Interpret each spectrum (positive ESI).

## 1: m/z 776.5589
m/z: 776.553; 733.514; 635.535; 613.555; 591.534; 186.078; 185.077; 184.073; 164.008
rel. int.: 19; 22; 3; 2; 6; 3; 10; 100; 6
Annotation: Best ion formula, uncertain: C43H80NNaO7P+. Another ion of the same compound would help confirm this. The spectrum may be mixed. It comes off at 8.1 min. Energy setting: 23.
Fragment ions: m/z 164.008 C2H8NNaO4P+; m/z 591.534 C38H71O4+ loss of C5H9NNaO3P; m/z 733.514 C41H75NaO7P+ loss of C2H5N; m/z 776.553 C43H80NNaO7P+ precursor

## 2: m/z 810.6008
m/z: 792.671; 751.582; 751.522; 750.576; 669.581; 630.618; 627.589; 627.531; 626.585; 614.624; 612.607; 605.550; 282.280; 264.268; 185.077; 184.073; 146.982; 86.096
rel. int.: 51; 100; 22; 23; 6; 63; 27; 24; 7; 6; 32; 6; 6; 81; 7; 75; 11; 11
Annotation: Best ion formula, uncertain: C46H85NO8P+. The spectrum may be mixed. It comes off at 8.3 min. Energy setting: 23.
Fragment ions: m/z 86.096 C5H12N+; m/z 184.073 C5H15NO4P+; m/z 264.268 C18H34N+; m/z 282.280 C18H36NO+; m/z 605.550 C39H73O4+; m/z 612.607 C42H78NO+ loss of C4H7O7P; m/z 614.624 C42H80NO+ loss of C4H5O7P; m/z 630.618 C42H80NO2+ loss of C4H5O6P; m/z 669.581 C44H77O4+ loss of C2H8NO4P

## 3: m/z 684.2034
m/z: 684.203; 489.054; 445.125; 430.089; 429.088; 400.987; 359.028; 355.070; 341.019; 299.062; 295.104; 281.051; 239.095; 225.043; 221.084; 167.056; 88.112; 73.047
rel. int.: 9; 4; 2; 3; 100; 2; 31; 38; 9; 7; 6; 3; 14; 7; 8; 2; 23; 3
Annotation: Likely siloxane background ion. The spectrum may be mixed. It comes off at 8.4 min. Energy setting: 23.

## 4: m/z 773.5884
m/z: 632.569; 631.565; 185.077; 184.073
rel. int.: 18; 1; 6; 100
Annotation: The ion is C43H83NO8P+. Class: Glycerophospholipids. The selected precursor is its M+1 isotope peak. The spectrum may be mixed. It comes off at 8.0 min. Energy setting: 23.

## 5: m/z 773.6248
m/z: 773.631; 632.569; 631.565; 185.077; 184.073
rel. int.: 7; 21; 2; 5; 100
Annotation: Probably PC O-36:2, C44H86NO7P, as [M+H]+. The selected precursor is its M+1 isotope peak. The spectrum may be mixed. It comes off at 8.1 min. Energy setting: 23.

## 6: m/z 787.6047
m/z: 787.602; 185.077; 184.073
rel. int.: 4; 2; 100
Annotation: The ion is C44H85NO8P+. Class: Glycerophospholipids. The selected precursor is its M+1 isotope peak. It comes off at 8.1 min. Energy setting: 23.

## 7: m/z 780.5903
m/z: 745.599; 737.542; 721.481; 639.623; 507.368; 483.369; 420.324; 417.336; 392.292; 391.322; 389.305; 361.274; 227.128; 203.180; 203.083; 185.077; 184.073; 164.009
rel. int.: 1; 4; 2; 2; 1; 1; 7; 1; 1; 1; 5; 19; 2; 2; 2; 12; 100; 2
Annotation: The ion is C45H83NO7P+. Class: Glycerophospholipids. A better scan would help confirm this. The spectrum may be mixed. It comes off at 8.4 min. Energy setting: 23.
Fragment ions: m/z 184.073 C5H15NO4P+; m/z 361.274 C23H37O3+; m/z 389.305 C25H41O3+; m/z 420.324 C22H47NO4P+

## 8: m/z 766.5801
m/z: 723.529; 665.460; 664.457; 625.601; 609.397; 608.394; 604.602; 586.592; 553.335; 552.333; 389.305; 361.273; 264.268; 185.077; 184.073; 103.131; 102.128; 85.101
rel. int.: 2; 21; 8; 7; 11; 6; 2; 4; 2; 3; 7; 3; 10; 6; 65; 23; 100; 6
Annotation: Formula: undetermined. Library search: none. It comes off at 8.2 min. Energy setting: 23.

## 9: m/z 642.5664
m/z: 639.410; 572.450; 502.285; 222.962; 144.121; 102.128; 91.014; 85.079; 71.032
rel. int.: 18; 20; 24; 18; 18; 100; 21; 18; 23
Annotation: The ion is C38H76NO6+. A better scan would help confirm this. Much of the strong signal is not assigned to this ion. It comes off at 8.1 min. Energy setting: 23.

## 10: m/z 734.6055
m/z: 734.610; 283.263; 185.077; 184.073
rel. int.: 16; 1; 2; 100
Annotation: Probably PC O-33:0, C41H84NO7P, as [M+H]+. It comes off at 8.2 min. Energy setting: 23.
Fragment ions: m/z 184.073 C5H15NO4P+; m/z 734.610 C41H85NO7P+ precursor

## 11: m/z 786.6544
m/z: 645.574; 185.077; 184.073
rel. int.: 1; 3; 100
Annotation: Probably SM 40:2;O2, C45H89N2O6P, as [M+H]+. The selected precursor is its M+1 isotope peak. The spectrum may be mixed. It comes off at 8.0 min. Energy setting: 23.

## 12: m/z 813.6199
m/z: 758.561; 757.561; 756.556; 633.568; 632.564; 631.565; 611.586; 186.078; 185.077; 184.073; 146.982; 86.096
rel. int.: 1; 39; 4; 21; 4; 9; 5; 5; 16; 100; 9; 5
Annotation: [M+H]+ of PC 38:3, C46H86NO8P. The selected precursor is its M+1 isotope peak. It comes off at 8.0 min. Energy setting: 23.

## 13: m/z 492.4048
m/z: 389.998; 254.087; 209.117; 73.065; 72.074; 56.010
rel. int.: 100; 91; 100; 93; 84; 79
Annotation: Best ion formula, uncertain: C30H54NO4+. A better scan would help confirm this. Much of the strong signal is not assigned to this ion. It comes off at 8.3 min. Energy setting: 23.

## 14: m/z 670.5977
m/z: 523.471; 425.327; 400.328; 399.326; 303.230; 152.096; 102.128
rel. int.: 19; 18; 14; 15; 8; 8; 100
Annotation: The ion is C40H80NO6+. Class: Glycerolipids. A better scan would help confirm this. It comes off at 8.0 min. Energy setting: 23.
Fragment ions: m/z 523.471 C33H63O4+ loss of C7H17NO2

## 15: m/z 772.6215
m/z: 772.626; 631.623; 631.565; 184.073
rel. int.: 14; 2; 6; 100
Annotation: Ion C44H87NO7P+, likely [M+H]+ of C44H86NO7P; structure open. Class: Glycerophospholipids. It comes off at 8.2 min. Energy setting: 23.
Fragment ions: m/z 184.073 C5H15NO4P+; m/z 631.565 C41H75O4+ loss of C3H12NO3P; m/z 772.626 C44H87NO7P+ precursor

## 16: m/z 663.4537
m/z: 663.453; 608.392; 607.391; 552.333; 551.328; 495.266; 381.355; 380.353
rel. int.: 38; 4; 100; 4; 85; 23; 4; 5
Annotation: Likely Tris(2,4-di-tert-butylphenyl)phosphate, CC(C)(C)c1ccc(OP(=O)(Oc2ccc(C(C)(C)C)cc2C(C)(C)C)Oc2ccc(C(C)(C)C)cc2C(C)(C)C)c(C(C)(C)C)c1 (C42H63O4P, [M+H]+). Class: Organic phosphoric acids and derivatives. It comes off at 8.4 min. Energy setting: 23.
Chance of each structure for C42H63O4P [M+H]+: Tris(2,4-di-tert-butylphenyl)phosphate, CC(C)(C)c1ccc(OP(=O)(Oc2ccc(C(C)(C)C)cc2C(C)(C)C)Oc2ccc(C(C)(C)C)cc2C(C)(C)C)c(C(C)(C)C)c1, p=78%; none of these, p=22%
Fragment ions: m/z 495.266 C30H40O4P+ loss of C12H24; m/z 551.328 C34H48O4P+ loss of C8H16; m/z 607.391 C38H56O4P+ loss of C4H8; m/z 663.453 C42H64O4P+ precursor

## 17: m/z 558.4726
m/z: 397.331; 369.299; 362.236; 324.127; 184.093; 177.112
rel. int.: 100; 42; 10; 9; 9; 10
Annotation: Best ion formula, uncertain: C32H64NO6+. It comes off at 8.1 min. Energy setting: 23.
Fragment ions: m/z 369.299 C22H41O4+ loss of C10H23NO2; m/z 397.331 C24H45O4+ loss of C8H19NO2

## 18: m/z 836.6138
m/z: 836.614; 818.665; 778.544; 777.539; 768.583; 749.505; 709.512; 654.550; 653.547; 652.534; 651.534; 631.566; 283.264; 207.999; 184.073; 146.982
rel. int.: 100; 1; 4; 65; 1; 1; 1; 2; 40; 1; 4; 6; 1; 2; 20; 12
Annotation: Best ion formula, uncertain: C46H88NNaO8P+. Class: Glycerophospholipids. It comes off at 8.1 min. Energy setting: 23.
Fragment ions: m/z 146.982 C2H5NaO4P+; m/z 631.566 C41H75O4+; m/z 777.539 C43H79NaO8P+ loss of C3H9N; m/z 836.614 C46H88NNaO8P+ precursor

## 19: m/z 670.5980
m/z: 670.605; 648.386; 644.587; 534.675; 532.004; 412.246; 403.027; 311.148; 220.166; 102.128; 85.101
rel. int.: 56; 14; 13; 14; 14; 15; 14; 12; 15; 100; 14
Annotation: Ranked ion formulas (unconfirmed): C40H80NO6+ (40% of fragment height). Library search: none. It comes off at 8.3 min. Energy setting: 23.

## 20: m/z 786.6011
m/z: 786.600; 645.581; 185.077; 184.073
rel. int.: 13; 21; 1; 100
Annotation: Best ion formula, uncertain: C44H85NO8P+. Class: Glycerophospholipids. It comes off at 8.3 min. Energy setting: 23.
Fragment ions: m/z 184.073 C5H15NO4P+; m/z 645.581 C42H77O4+ loss of C2H8NO4P; m/z 786.600 C44H85NO8P+ precursor

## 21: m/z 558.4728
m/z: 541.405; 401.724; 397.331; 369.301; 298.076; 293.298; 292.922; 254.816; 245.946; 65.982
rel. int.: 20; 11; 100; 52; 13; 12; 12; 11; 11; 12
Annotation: Best ion formula, uncertain: C32H64NO6+. It comes off at 8.3 min. Energy setting: 23.
Fragment ions: m/z 369.301 C22H41O4+ loss of C10H23NO2; m/z 397.331 C24H45O4+ loss of C8H19NO2

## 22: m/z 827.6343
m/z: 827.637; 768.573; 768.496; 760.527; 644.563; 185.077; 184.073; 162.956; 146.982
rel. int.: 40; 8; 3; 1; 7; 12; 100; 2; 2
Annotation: Best ion formula, uncertain: C47H89NO8P+. It comes off at 8.0 min. Energy setting: 23.

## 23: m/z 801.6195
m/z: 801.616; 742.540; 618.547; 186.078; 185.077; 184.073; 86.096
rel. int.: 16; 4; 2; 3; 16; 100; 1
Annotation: Best ion formula, uncertain: C45H87NO8P+. The spectrum may be mixed. It comes off at 8.2 min. Energy setting: 23.

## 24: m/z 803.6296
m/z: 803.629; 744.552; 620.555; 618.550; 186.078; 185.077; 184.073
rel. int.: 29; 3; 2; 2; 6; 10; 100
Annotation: Best ion formula, uncertain: C44H88N2O8P+. Another ion of the same compound would help confirm this. It comes off at 8.0 min. Energy setting: 23.
Fragment ions: m/z 184.073 C5H15NO4P+; m/z 803.629 C44H88N2O8P+ precursor

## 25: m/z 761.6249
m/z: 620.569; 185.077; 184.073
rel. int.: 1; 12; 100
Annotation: Probably PC O-35:1, C43H86NO7P, as [M+H]+. The selected precursor is its M+1 isotope peak. The spectrum may be mixed. It comes off at 8.3 min. Energy setting: 23.

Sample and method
Sample origin: Homo sapiens
Mass spectrometer: Thermo Orbitrap Exploris 240
Study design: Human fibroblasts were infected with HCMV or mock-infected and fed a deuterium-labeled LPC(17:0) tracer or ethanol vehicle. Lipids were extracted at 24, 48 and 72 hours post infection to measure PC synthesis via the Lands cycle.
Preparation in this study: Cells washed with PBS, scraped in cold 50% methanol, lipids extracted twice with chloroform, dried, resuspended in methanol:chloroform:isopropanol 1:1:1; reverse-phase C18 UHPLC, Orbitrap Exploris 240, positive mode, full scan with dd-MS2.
Material: cultured fibroblast cells
Time: 48 hours post infection
Strain: HFF-hTERT fibroblasts
Treatment: HCMV infection (TB40/E-GFP)
Project: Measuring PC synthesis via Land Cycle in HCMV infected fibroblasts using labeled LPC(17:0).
